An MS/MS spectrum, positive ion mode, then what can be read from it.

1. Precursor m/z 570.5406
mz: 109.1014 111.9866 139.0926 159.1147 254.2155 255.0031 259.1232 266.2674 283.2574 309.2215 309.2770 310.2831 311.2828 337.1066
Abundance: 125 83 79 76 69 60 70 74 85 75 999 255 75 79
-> Ion formula probably C35H72NO4+. A better scan would help confirm this. Estimated probability 0.71. Elutes at 13.0 min.

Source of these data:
Species: Homo sapiens
Mass spectrometer: maXis
Study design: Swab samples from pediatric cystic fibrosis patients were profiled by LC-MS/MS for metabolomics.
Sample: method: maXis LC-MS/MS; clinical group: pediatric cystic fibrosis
Project: Pediatric CF samples
Tags: Cystic fibrosis, pediatric
